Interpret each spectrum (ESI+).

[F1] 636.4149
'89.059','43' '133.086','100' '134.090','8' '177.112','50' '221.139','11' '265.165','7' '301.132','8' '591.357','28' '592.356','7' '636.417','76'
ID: Fragments: 591.357 C26H55O14+, 177.112 C8H17O4+, 133.086 C6H13O3+, 89.059 C4H9O2+. Ion C28H62NO14+, likely [M+NH4]+ of C28H58O14; structure open. tR 203 s.
Chance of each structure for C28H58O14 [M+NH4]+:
  0.44 CCOCCOCCOCCOCCOCCOCCOCCOCCOCCOCCOCCOCCOCCO
  0.56 something else

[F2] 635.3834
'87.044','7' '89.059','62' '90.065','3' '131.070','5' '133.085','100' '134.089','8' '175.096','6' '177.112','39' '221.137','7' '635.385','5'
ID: Peaks explained: 177.112 C8H17O4+, 133.085 C6H13O3+, 89.059 C4H9O2+. [M+H]+ of C28H58O15, probably HO-PEG14-OH, OCCOCCOCCOCCOCCOCCOCCOCCOCCOCCOCCOCCOCCOCCO. Likely class: Organooxygen compounds. tR 207 s.
Chance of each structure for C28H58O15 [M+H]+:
  0.81 HO-PEG14-OH, OCCOCCOCCOCCOCCOCCOCCOCCOCCOCCOCCOCCOCCOCCO
  0.19 something else

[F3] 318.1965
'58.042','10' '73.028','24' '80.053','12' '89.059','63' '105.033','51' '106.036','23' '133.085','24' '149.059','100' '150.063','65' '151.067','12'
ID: Fragments with one fitting formula: 89.059 C4H9O2+, 73.028 C3H5O2+. Often a marker: 89.059 (polyethylene glycol unit); isomers are possible. tR 207 s.

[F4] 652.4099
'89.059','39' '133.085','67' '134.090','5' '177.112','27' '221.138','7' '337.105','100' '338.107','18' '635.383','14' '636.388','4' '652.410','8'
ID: Assigned ions: 635.383 C28H59O15+, 177.112 C8H17O4+, 133.085 C6H13O3+, 89.059 C4H9O2+. The ion is C28H62NO15+. tR 209 s.

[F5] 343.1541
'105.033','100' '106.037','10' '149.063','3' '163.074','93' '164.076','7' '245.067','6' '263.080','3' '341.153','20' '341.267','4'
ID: Assigned ions: 163.074 C10H11O2+, 105.033 C7H5O+. [M+H]+ of C20H22O5; best candidate, uncertain: Di(propylene glycol) dibenzoate, CC(COCC(C)OC(=O)c1ccccc1)OC(=O)c1ccccc1. Likely class: Benzene and substituted derivatives. tR 211 s.
Chance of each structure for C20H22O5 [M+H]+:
  0.60 Di(propylene glycol) dibenzoate, CC(COCC(C)OC(=O)c1ccccc1)OC(=O)c1ccccc1
  0.11 2-(2-benzoyloxypropoxy)propyl benzoate, CC(COC(=O)c1ccccc1)OCC(C)OC(=O)c1ccccc1
  0.10 3-(3-benzoyloxypropoxy)propyl benzoate, O=C(OCCCOCCCOC(=O)c1ccccc1)c1ccccc1
  0.09 2-(1-benzoyloxypropan-2-yloxy)propyl benzoate, CC(COC(=O)c1ccccc1)OC(C)COC(=O)c1ccccc1
  0.10 something else

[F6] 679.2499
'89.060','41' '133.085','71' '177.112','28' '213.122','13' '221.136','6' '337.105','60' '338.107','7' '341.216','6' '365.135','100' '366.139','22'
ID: Tentative composition C38H40NaO10+. Another ion of the same compound would help confirm this. tR 211 s.

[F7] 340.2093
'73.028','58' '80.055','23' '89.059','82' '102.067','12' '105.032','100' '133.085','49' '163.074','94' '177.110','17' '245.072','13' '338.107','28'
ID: Ranked ion formulas (unconfirmed): C18H30NO5+ (score 0.18, explains 66%). Fragments with one fitting formula: 89.059 C4H9O2+, 73.028 C3H5O2+. Often a marker: 89.059 (polyethylene glycol unit); isomers are possible. tR 212 s.

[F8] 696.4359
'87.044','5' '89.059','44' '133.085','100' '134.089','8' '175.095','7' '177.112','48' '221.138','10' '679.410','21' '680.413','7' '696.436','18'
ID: Peaks explained: 177.112 C8H17O4+, 133.085 C6H13O3+, 89.059 C4H9O2+. [M+NH4]+ of C30H62O16, probably HO-PEG15-OH, OCCOCCOCCOCCOCCOCCOCCOCCOCCOCCOCCOCCOCCOCCOCCO. Likely class: Organooxygen compounds. tR 212 s.
Chance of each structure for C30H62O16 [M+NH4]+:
  0.76 HO-PEG15-OH, OCCOCCOCCOCCOCCOCCOCCOCCOCCOCCOCCOCCOCCOCCOCCO
  0.24 something else

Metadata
Organism: Homo sapiens
Instrument: maXis
Preparation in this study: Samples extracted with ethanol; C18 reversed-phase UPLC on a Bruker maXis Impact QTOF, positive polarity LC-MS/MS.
Material: feces
Method: C18 RP-UPLC maXis Impact positive mode
Clinical group: healthy late preterm infant
Accession: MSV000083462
